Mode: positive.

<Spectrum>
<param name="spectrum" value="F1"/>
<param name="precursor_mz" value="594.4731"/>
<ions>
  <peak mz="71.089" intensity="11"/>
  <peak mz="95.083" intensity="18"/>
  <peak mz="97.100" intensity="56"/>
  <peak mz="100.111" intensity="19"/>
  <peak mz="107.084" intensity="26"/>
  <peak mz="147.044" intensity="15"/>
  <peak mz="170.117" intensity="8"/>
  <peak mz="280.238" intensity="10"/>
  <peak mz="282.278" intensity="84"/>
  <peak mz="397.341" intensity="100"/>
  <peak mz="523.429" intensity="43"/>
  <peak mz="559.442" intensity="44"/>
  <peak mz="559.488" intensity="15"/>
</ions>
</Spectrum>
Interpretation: Low-mass fragments fit 100.111 C6H14N+, 97.100 C7H13+. RT = 9.1 min

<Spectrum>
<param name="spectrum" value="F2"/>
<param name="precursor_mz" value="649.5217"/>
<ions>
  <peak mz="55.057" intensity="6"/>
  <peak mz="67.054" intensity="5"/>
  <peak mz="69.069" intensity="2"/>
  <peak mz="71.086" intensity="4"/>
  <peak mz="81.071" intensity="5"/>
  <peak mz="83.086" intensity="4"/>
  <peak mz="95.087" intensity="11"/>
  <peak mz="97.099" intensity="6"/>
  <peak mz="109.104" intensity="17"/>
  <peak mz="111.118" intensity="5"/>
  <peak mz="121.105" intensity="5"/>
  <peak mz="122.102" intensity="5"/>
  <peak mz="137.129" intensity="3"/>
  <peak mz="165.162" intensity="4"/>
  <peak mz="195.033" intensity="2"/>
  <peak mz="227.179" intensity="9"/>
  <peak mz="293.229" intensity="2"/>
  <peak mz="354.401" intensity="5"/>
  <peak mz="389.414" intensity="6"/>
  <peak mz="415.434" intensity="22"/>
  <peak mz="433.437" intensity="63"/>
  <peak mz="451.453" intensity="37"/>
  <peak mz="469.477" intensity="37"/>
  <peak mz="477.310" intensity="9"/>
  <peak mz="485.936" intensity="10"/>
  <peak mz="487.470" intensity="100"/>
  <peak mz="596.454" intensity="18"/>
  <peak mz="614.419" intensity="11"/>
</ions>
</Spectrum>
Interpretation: Neutral losses: C6H10O5 to 487.470. Low-mass fragments fit 95.087 C7H11+, 67.054 C5H7+. RT = 9.2 min

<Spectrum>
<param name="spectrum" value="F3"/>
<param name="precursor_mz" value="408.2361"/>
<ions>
  <peak mz="77.040" intensity="4"/>
  <peak mz="80.053" intensity="16"/>
  <peak mz="81.068" intensity="4"/>
  <peak mz="83.088" intensity="7"/>
  <peak mz="91.055" intensity="17" ion="C7H7+"/>
  <peak mz="95.089" intensity="9"/>
  <peak mz="105.071" intensity="28"/>
  <peak mz="107.051" intensity="46"/>
  <peak mz="117.072" intensity="16"/>
  <peak mz="119.087" intensity="12"/>
  <peak mz="123.114" intensity="7"/>
  <peak mz="131.087" intensity="9" ion="C10H11+"/>
  <peak mz="133.065" intensity="100" ion="C9H9O+"/>
  <peak mz="135.082" intensity="2"/>
  <peak mz="145.064" intensity="10" ion="C10H9O+"/>
  <peak mz="147.079" intensity="38"/>
  <peak mz="149.027" intensity="5"/>
  <peak mz="163.071" intensity="3"/>
  <peak mz="169.102" intensity="11" ion="C13H13+"/>
  <peak mz="181.086" intensity="58" ion="C10H13O3+"/>
  <peak mz="284.244" intensity="7"/>
  <peak mz="355.291" intensity="27"/>
</ions>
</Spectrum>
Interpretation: Tentative composition C22H34NO6+. Another ion of the same compound would help confirm this. (p = 0.62). RT = 9.1 min

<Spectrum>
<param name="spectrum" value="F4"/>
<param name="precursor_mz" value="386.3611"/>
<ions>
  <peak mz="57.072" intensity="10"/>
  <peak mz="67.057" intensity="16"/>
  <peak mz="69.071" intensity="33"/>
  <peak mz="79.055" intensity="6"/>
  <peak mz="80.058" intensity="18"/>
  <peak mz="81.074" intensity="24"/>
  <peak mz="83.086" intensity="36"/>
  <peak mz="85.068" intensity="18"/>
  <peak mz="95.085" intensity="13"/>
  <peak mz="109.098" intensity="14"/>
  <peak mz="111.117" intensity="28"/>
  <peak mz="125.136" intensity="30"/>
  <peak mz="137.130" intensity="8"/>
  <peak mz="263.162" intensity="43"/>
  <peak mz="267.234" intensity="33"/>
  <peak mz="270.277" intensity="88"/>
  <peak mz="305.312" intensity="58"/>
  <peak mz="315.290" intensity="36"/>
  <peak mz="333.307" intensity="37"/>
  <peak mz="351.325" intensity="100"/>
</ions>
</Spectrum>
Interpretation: Neutral losses: H2O + NH3 to 351.325. Low-mass fragments fit 111.117 C8H15+, 83.086 C6H11+, 79.055 C6H7+, 69.071 C5H9+. RT = 9.1 min

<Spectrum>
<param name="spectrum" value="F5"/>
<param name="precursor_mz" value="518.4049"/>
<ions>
  <peak mz="55.056" intensity="6"/>
  <peak mz="57.073" intensity="4"/>
  <peak mz="69.070" intensity="1"/>
  <peak mz="79.055" intensity="4" ion="C6H7+"/>
  <peak mz="80.050" intensity="1"/>
  <peak mz="81.069" intensity="3"/>
  <peak mz="83.051" intensity="3"/>
  <peak mz="83.087" intensity="3"/>
  <peak mz="91.057" intensity="2"/>
  <peak mz="95.084" intensity="4"/>
  <peak mz="97.102" intensity="13" ion="C7H13+"/>
  <peak mz="99.120" intensity="4"/>
  <peak mz="105.071" intensity="4"/>
  <peak mz="107.083" intensity="3"/>
  <peak mz="109.104" intensity="3"/>
  <peak mz="123.119" intensity="1"/>
  <peak mz="125.095" intensity="26" ion="C8H13O+"/>
  <peak mz="133.098" intensity="4"/>
  <peak mz="135.117" intensity="4" ion="C10H15+"/>
  <peak mz="153.086" intensity="11"/>
  <peak mz="157.089" intensity="3"/>
  <peak mz="171.102" intensity="39" ion="C9H15O3+"/>
  <peak mz="227.129" intensity="45" ion="C12H19O4+"/>
  <peak mz="231.123" intensity="2"/>
  <peak mz="239.172" intensity="8"/>
  <peak mz="239.240" intensity="8"/>
  <peak mz="245.137" intensity="69" ion="C12H21O5+"/>
  <peak mz="257.248" intensity="2"/>
  <peak mz="313.245" intensity="2"/>
  <peak mz="313.272" intensity="100" ion="C19H37O3+"/>
  <peak mz="327.288" intensity="7" ion="C20H39O3+ (loss of C8H17NO4)"/>
  <peak mz="483.346" intensity="11"/>
  <peak mz="483.369" intensity="97" ion="C28H51O6+ (loss of H2O + NH3)"/>
  <peak mz="500.419" intensity="6"/>
  <peak mz="518.400" intensity="40" ion="precursor"/>
</ions>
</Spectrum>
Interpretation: Tentative composition C28H56NO7+. RT = 9.1 min

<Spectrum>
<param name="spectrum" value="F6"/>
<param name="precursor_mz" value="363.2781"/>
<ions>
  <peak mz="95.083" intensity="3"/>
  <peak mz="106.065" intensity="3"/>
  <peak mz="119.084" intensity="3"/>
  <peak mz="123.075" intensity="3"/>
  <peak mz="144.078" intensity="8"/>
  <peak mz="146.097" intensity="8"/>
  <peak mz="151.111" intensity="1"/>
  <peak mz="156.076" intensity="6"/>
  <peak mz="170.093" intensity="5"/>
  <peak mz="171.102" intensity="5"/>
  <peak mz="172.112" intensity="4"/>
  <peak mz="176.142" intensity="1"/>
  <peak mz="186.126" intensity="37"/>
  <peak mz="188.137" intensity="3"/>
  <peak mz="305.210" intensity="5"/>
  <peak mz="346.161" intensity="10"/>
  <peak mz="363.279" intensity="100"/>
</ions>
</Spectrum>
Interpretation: Low-mass fragments fit 172.112 C12H14N+, 156.076 C6H10N3O2+, 146.097 C10H12N+, 106.065 C7H8N+. RT = 9.1 min

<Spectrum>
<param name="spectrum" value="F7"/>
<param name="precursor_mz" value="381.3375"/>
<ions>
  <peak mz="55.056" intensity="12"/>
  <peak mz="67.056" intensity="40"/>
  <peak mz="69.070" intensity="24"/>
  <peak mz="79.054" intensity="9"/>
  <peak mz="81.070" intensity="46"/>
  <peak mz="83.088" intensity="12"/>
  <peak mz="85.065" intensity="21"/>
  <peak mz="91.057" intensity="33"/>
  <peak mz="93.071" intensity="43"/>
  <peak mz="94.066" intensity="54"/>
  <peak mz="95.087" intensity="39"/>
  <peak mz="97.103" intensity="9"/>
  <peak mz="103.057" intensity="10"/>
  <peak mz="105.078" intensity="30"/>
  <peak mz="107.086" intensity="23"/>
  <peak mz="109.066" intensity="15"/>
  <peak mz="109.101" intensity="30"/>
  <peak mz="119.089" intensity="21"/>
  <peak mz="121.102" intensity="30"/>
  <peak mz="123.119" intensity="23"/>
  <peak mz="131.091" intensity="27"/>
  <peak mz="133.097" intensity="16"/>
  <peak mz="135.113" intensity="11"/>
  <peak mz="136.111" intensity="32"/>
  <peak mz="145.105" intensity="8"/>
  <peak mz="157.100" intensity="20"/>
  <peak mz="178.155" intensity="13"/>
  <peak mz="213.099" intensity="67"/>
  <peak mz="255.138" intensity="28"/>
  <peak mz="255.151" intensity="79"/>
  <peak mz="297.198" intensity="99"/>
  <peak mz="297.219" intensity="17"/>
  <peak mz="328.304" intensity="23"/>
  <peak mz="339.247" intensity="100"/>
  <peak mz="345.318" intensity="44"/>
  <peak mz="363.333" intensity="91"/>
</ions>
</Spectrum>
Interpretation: Neutral losses: 2 H2O to 345.318. Low-mass fragments fit 121.102 C9H13+, 109.101 C8H13+, 107.086 C8H11+, 94.066 C6H8N+, 81.070 C6H9+, 79.054 C6H7+, 69.070 C5H9+. RT = 9.2 min

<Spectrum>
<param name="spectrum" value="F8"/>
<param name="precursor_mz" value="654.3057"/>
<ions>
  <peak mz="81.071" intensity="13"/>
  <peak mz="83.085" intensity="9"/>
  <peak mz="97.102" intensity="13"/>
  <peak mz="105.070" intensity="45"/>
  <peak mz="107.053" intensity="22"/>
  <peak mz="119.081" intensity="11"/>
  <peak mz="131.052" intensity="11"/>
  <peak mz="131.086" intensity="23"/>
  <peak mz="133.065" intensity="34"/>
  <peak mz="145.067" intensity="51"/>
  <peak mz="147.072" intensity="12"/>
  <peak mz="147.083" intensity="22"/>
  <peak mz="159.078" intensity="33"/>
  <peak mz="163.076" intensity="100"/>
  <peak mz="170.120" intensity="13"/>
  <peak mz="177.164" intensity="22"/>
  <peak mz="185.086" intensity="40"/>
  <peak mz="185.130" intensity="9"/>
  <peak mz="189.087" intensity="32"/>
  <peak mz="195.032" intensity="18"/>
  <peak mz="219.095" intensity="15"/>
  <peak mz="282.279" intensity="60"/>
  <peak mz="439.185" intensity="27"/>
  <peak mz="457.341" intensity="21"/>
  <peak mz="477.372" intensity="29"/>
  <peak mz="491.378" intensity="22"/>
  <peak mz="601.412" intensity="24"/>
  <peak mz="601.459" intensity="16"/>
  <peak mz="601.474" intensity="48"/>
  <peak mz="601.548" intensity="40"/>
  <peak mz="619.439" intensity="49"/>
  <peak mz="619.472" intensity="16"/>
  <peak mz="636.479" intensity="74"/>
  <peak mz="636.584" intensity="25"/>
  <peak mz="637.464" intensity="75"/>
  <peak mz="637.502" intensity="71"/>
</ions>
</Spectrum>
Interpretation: Low-mass fragments fit 131.086 C10H11+, 119.081 C4H11N2O2+, 105.070 C8H9+, 97.102 C7H13+, 83.085 C6H11+, 81.071 C6H9+. RT = 9.1 min

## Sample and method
Source given for the study: unidentified soil organisms
Instrument: TripleTOF 5600
Sample: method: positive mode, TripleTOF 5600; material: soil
Study: Nitrogen deposition soil samples
